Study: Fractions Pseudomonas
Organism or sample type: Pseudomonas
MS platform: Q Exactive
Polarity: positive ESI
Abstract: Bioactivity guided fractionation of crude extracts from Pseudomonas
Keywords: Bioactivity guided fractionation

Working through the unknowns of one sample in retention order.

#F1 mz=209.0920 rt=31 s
84.044: 45% C4H6NO+
86.096: 3%
94.065: 43% C6H8N+ (*c1ccccc1N)
99.007: 5% C4H3O3+
118.065: 7% C8H8N+
120.044: 11% C7H6NO+ (*C(=O)c1ccccc1N)
125.071: 6% C6H9N2O+
136.075: 19% C8H10NO+ (*CC(=O)c1ccccc1N)
146.060: 33% C9H8NO+
150.055: 15% C8H8NO2+
163.086: 3%
164.056: 3%
164.070: 3%
174.055: 19% C10H8NO2+
181.097: 100% C9H13N2O2+
191.118: 6%
192.065: 26% C10H10NO3+
209.092: 60% C10H13N2O3+ precursor
Result: [M+H]+ of C10H12N2O3, probably Kynurenine, Nc1ccccc1C(=O)CC(N)C(=O)O. Estimated probability 0.85.
Ranked candidates for C10H12N2O3 [M+H]+: 85% Kynurenine, Nc1ccccc1C(=O)CC(N)C(=O)O; 15% other

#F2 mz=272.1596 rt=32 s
86.096: 3%
116.070: 6% C5H10NO2+
127.086: 100% C6H11N2O+
128.070: 3%
129.102: 3%
155.081: 60% C7H11N2O2+
169.133: 7% C9H17N2O+
173.092: 3%
175.119: 3%
197.128: 2%
215.139: 25% C10H19N2O3+
226.155: 2%
254.149: 2%
255.133: 4% C12H19N2O4+
272.159: 11% C12H22N3O4+ precursor
Result: Likely Gly-Pro-Val, CC(C)C(NC(=O)C1CCCN1C(=O)CN)C(=O)O or a close isomer (C12H21N3O4, [M+H]+). Estimated probability 0.74.
Ranked candidates for C12H21N3O4 [M+H]+: 74% Gly-Pro-Val, CC(C)C(NC(=O)C1CCCN1C(=O)CN)C(=O)O; 26% other

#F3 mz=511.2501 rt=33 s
84.081: 8% C5H10N+
86.060: 10% C4H8NO+
86.096: 5% C5H12N+
127.086: 100% C6H11N2O+
129.102: 10% C6H13N2O+
147.113: 9% C6H15N2O2+
155.081: 60% C7H11N2O2+
171.076: 6% C7H11N2O3+
187.107: 37% C8H15N2O3+
226.155: 9% C11H20N3O2+
244.165: 39% C11H22N3O3+
250.118: 8% C12H16N3O3+
268.129: 8% C12H18N3O4+
325.150: 12% C14H21N4O5+
341.218: 5%
357.176: 20% C15H25N4O6+
454.229: 7% C20H32N5O7+
511.250: 29% C22H35N6O8+ precursor
Result: [M+H]+ of C22H34N6O8; a weak lead is CC(NC(=O)C1CCCN1C(=O)CNC(=O)C1CC(O)CN1C(=O)C1CCCN1C(=O)CN)C(=O)O or something close to it. Likely class: Polypeptides. Estimated probability 0.59.
Ranked candidates for C22H34N6O8 [M+H]+: 59% CC(NC(=O)C1CCCN1C(=O)CNC(=O)C1CC(O)CN1C(=O)C1CCCN1C(=O)CN)C(=O)O; 41% other

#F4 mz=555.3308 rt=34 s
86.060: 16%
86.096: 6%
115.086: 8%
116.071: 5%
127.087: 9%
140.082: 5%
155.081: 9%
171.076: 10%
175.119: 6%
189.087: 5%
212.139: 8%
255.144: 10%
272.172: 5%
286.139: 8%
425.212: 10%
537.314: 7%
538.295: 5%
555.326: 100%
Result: Low-mass fragments fit 116.071 C5H10NO2+, 115.086 C5H11N2O+, 86.096 C5H12N+, 86.060 C4H8NO+.

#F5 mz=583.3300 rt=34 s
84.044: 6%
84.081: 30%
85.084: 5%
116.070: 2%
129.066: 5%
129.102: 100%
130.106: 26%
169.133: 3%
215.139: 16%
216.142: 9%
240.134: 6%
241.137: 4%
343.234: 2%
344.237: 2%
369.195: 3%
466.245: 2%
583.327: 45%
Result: Best ion formula, uncertain: C26H44N7O8+. The selected precursor is its M+1 isotope peak. Estimated probability 0.84.

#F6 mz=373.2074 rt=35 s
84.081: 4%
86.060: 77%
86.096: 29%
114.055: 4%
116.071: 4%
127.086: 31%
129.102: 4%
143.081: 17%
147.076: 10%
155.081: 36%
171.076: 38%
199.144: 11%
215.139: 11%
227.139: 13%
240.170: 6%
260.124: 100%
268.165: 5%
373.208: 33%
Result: Low-mass fragments fit 86.096 C5H12N+, 86.060 C4H8NO+. Ranked ion formulas (unconfirmed): C16H29N4O6+ (100% of fragment height).

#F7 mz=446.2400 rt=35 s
84.081: 47% C5H10N+
86.060: 49% C4H8NO+
86.096: 26% C5H12N+
104.053: 10% C4H10NS+
129.102: 98% C6H13N2O+
130.068: 11% C6H12NS+
130.086: 13% C6H12NO2+
143.081: 18% C6H11N2O2+
143.118: 11% C7H15N2O+
147.112: 28% C6H15N2O2+
171.076: 31% C7H11N2O3+
175.090: 16% C7H15N2OS+
189.087: 17% C7H13N2O4+
226.155: 20% C11H20N3O2+
244.165: 100% C11H22N3O3+
258.108: 15% C10H16N3O5+
276.118: 66%
446.242: 60% C19H36N5O5S+ precursor
Result: Ion C19H36N5O5S+, likely [M+H]+ of C19H35N5O5S; structure open. Estimated probability 0.76.
Ranked candidates for C19H35N5O5S [M+H]+: 7% CSCCC(N)C(=O)NC(C)C(=O)N1CCCC1C(=O)NC(CCCCN)C(=O)O (in silico); 3% CSCCC(NC(=O)C(C)N)C(=O)N1CCCC1C(=O)NC(CCCCN)C(=O)O (in silico); 90% other

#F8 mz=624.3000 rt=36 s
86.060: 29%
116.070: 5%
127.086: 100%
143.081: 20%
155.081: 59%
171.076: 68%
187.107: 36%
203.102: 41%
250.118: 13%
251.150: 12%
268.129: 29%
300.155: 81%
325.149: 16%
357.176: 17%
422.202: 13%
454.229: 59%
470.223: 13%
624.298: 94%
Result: Low-mass fragments fit 143.081 C6H11N2O2+, 116.070 C5H10NO2+, 86.060 C4H8NO+. Ranked ion formulas (unconfirmed): C27H42N7O10+ (100% of fragment height).

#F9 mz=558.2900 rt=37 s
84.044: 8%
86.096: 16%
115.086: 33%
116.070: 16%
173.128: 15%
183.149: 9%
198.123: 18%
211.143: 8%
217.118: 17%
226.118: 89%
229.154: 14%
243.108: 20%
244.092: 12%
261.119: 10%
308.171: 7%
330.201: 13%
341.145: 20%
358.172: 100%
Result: Low-mass fragments fit 116.070 C5H10NO2+, 115.086 C5H11N2O+, 86.096 C5H12N+, 84.044 C4H6NO+.

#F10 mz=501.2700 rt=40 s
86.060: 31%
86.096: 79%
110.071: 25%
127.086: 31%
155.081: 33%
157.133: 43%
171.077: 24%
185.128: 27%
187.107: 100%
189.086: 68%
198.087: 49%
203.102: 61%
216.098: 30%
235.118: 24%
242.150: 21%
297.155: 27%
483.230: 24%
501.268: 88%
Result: Low-mass fragments fit 86.096 C5H12N+, 86.060 C4H8NO+.

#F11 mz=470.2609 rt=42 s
86.060: 27% C4H8NO+
86.096: 13% C5H12N+
114.055: 5% C5H8NO2+
127.086: 23% C6H11N2O+
142.050: 4%
143.081: 6% C6H11N2O2+
155.081: 29% C7H11N2O2+
169.133: 5% C9H17N2O+
171.076: 14% C7H11N2O3+
187.107: 100% C8H15N2O3+
199.144: 13% C10H19N2O2+
227.139: 13% C11H19N2O3+
244.129: 32% C10H18N3O4+
268.129: 3%
274.139: 3%
357.176: 43% C15H25N4O6+
367.160: 5% C16H23N4O6+
470.260: 47% C21H36N5O7+ precursor
Result: Ion C21H36N5O7+, likely [M+H]+ of C21H35N5O7; structure open. Estimated probability 0.81.

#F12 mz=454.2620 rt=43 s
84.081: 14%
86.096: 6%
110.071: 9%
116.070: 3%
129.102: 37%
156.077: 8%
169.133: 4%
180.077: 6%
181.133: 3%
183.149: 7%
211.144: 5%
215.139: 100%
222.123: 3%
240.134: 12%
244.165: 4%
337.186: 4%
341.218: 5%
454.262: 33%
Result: Low-mass fragments fit 86.096 C5H12N+, 84.081 C5H10N+.

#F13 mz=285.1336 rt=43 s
82.053: 4%
83.060: 4% C4H7N2+
84.081: 2%
86.096: 2%
95.060: 2%
110.071: 63% C5H8N3+
120.081: 15% C8H10N+
129.102: 1%
130.065: 2%
138.066: 2%
156.076: 2%
166.061: 14% C7H8N3O2+
212.118: 27% C13H14N3+
224.118: 2%
240.113: 3% C14H14N3O+
257.139: 16% C14H17N4O+
268.107: 10% C15H14N3O2+
285.134: 100% C15H17N4O2+ precursor
Result: Likely CYCLO(-HIS-PHE), O=C1NC(Cc2cnc[nH]2)C(=O)NC1Cc1ccccc1 or a close isomer (C15H16N4O2, [M+H]+). Likely class: Carboxylic acids and derivatives. Estimated probability 0.71.
Ranked candidates: 71% CYCLO(-HIS-PHE), O=C1NC(Cc2cnc[nH]2)C(=O)NC1Cc1ccccc1 as [M+H]+; 9% Phe-his, NC(Cc1ccccc1)C(=O)NC(Cc1cnc[nH]1)C(=O)O as [M+H-H2O]+; 20% other

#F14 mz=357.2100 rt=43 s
84.044: 7% C4H6NO+
84.081: 14% C5H10N+
86.096: 24% C5H12N+
127.086: 7% C6H11N2O+
129.102: 9% C6H13N2O+
130.050: 15% C5H8NO3+
132.102: 10% C6H14NO2+
147.076: 45% C5H11N2O3+
155.081: 9% C7H11N2O2+
181.097: 10% C9H13N2O2+
183.149: 17% C10H19N2O+
208.108: 8% C10H14N3O2+
209.092: 8% C10H13N2O3+
211.144: 14% C11H19N2O2+
227.102: 9% C10H15N2O4+
244.129: 100% C10H18N3O4+
339.203: 11% C16H27N4O4+
357.213: 27% C16H29N4O5+ precursor
Result: Ion C16H29N4O5+, likely [M+H]+ of C16H28N4O5; structure open. Estimated probability 0.74.

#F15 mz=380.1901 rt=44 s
84.045: 5% C4H6NO+
84.081: 8% C5H10N+
86.096: 12% C5H12N+
95.060: 4% C5H7N2+
109.076: 21% C6H9N2+
110.071: 83% C5H8N3+
142.050: 4%
156.077: 100% C6H10N3O2+
159.076: 16% C6H11N2O3+
165.102: 5% C9H13N2O+
195.112: 3%
197.128: 11% C10H17N2O2+
239.102: 4%
256.129: 50% C11H18N3O4+
279.134: 3%
353.181: 35% C16H25N4O5+
353.219: 22%
380.192: 46% C17H26N5O5+ precursor
Result: Ion C17H26N5O5+, likely [M+H]+ of C17H25N5O5; structure open. Estimated probability 0.71.

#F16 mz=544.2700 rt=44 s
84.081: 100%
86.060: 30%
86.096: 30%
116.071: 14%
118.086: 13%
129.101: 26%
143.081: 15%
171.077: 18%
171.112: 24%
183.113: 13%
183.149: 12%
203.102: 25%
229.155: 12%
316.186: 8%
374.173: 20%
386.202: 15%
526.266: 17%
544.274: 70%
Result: Low-mass fragments fit 118.086 C5H12NO2+, 116.071 C5H10NO2+, 86.096 C5H12N+, 86.060 C4H8NO+, 84.081 C5H10N+.

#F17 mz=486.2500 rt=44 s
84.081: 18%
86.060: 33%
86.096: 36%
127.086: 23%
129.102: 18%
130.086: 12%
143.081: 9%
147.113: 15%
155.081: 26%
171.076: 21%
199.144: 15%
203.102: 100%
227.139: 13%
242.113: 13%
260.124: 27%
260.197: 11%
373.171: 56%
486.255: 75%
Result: Low-mass fragments fit 86.096 C5H12N+, 86.060 C4H8NO+, 84.081 C5H10N+.

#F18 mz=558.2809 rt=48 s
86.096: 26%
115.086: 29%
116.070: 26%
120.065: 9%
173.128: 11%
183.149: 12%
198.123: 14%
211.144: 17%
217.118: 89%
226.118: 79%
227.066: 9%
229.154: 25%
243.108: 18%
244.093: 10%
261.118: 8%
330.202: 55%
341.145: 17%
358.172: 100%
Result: Low-mass fragments fit 120.065 C4H10NO3+, 116.070 C5H10NO2+, 115.086 C5H11N2O+, 86.096 C5H12N+.

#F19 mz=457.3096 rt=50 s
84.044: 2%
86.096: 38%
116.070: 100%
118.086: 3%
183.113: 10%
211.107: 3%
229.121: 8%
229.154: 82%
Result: Low-mass fragments fit 116.070 C5H10NO2+, 86.096 C5H12N+. Ranked ion formulas (unconfirmed): C24H45N2O4S+ (97% of fragment height).

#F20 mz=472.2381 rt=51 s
83.060: 32% C4H7N2+
84.044: 42% C4H6NO+
86.096: 14% C5H12N+
102.055: 67% C4H8NO2+
118.086: 19% C5H12NO2+
129.102: 8% C6H13N2O+
133.061: 8% C4H9N2O3+
180.113: 50% C9H14N3O+
181.097: 59% C9H13N2O2+
183.113: 65% C9H15N2O2+
208.108: 100% C10H14N3O2+
209.092: 45% C10H13N2O3+
211.107: 16% C10H15N2O3+
229.118: 88% C10H17N2O4+
247.128: 15% C10H19N2O5+
338.134: 28% C15H20N3O6+
355.161: 24% C15H23N4O6+
454.229: 85% C20H32N5O7+
Result: Ion C20H34N5O8+, likely [M+H]+ of C20H33N5O8; structure open. Estimated probability 0.72.
Ranked candidates for C20H33N5O8 [M+H]+: 13% CC(C)C(NC(=O)C(CCC(=O)O)NC(=O)C1CCCN1C(=O)C(N)CCC(N)=O)C(=O)O (in silico); 3% CC(C)C(NC(=O)C(CCC(=O)O)NC(=O)C(CCC(N)=O)NC(=O)C1CCCN1)C(=O)O (in silico); 84% other

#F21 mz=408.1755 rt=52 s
86.060: 5% C4H8NO+
91.054: 2%
119.049: 2%
120.081: 2%
136.076: 31% C8H10NO+
147.044: 3%
148.060: 6% C5H10NO4+
227.102: 2%
233.128: 14% C13H17N2O2+
245.113: 100% C10H17N2O5+
260.124: 3%
261.124: 14% C14H17N2O3+
408.176: 16% C19H26N3O7+ precursor
Result: Likely Tyr-Pro-Glu, NC(Cc1ccc(O)cc1)C(=O)N1CCCC1C(=O)NC(CCC(=O)O)C(=O)O or a close isomer (C19H25N3O7, [M+H]+). Estimated probability 0.77.
Ranked candidates for C19H25N3O7 [M+H]+: 77% Tyr-Pro-Glu, NC(Cc1ccc(O)cc1)C(=O)N1CCCC1C(=O)NC(CCC(=O)O)C(=O)O; 23% other

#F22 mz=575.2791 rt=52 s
86.096: 11% C5H12N+
98.060: 13% C5H8NO+
115.086: 17% C5H11N2O+
120.081: 97% C8H10N+
126.055: 12% C6H8NO2+
133.061: 11% C4H9N2O3+
171.076: 10% C7H11N2O3+
216.098: 22% C8H14N3O4+
217.082: 16%
217.133: 100% C13H17N2O+
226.119: 47% C10H16N3O3+
234.108: 10% C8H16N3O5+
245.128: 59% C14H17N2O2+
314.134: 12% C13H20N3O6+
318.128: 16% C12H20N3O7+
331.161: 64% C13H23N4O6+
428.213: 68% C18H30N5O7+
575.281: 47% C27H39N6O8+ precursor
Result: Likely NC(=O)CCC(NC(=O)C1CCCN1C(=O)C1CCCN1C(=O)C(N)Cc1ccccc1)C(=O)NC(CO)C(=O)O or a close isomer (C27H38N6O8, [M+H]+). Likely class: Polypeptides. Estimated probability 0.79.
Ranked candidates for C27H38N6O8 [M+H]+: 79% NC(=O)CCC(NC(=O)C1CCCN1C(=O)C1CCCN1C(=O)C(N)Cc1ccccc1)C(=O)NC(CO)C(=O)O; 21% other

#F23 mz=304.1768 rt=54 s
86.096: 13% C5H12N+
91.054: 3%
98.060: 10% C5H8NO+
120.080: 8% C8H10N+
127.050: 3%
132.102: 6% C6H14NO2+
143.118: 3%
145.061: 4%
172.112: 3%
173.055: 3%
175.086: 3%
200.107: 6% C13H14NO+
217.133: 32% C13H17N2O+
240.134: 4%
244.144: 7% C14H18N3O+
245.128: 100% C14H17N2O2+
287.149: 15% C15H19N4O2+
304.176: 92% C15H22N5O2+ precursor
Result: Likely N=C(N)NCCCC1NC(=O)C(Cc2ccccc2)NC1=O or a close isomer (C15H21N5O2, [M+H]+). Likely class: Carboxylic acids and derivatives. Estimated probability 0.72.
Ranked candidates for C15H21N5O2 [M+H]+: 72% N=C(N)NCCCC1NC(=O)C(Cc2ccccc2)NC1=O; 28% other

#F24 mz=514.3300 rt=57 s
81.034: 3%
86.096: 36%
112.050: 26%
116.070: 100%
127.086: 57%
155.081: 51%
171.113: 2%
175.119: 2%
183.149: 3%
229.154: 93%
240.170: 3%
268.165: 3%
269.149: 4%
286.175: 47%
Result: Low-mass fragments fit 116.070 C5H10NO2+, 86.096 C5H12N+.

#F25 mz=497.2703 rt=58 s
84.081: 8% C5H10N+
86.096: 7% C5H12N+
110.071: 15% C5H8N3+
127.086: 89% C6H11N2O+
155.081: 100% C7H11N2O2+
156.077: 29% C6H10N3O2+
169.133: 13% C9H17N2O+
187.107: 67% C8H15N2O3+
212.103: 8% C9H14N3O3+
226.154: 6% C11H20N3O2+
230.113: 23% C9H16N3O4+
236.139: 14% C12H18N3O2+
244.129: 44% C10H18N3O4+
254.149: 11% C12H20N3O3+
283.176: 6%
287.135: 6% C11H19N4O5+
311.170: 16% C14H23N4O4+
497.270: 40% C22H37N6O7+ precursor
Result: Likely CC(NC(=O)C1CCCN1C(=O)CNC(=O)C(NC(=O)C1CCCN1C(=O)CN)C(C)C)C(=O)O or a close isomer (C22H36N6O7, [M+H]+). Likely class: Polypeptides. Estimated probability 0.74.
Ranked candidates for C22H36N6O7 [M+H]+: 74% CC(NC(=O)C1CCCN1C(=O)CNC(=O)C(NC(=O)C1CCCN1C(=O)CN)C(C)C)C(=O)O; 26% other
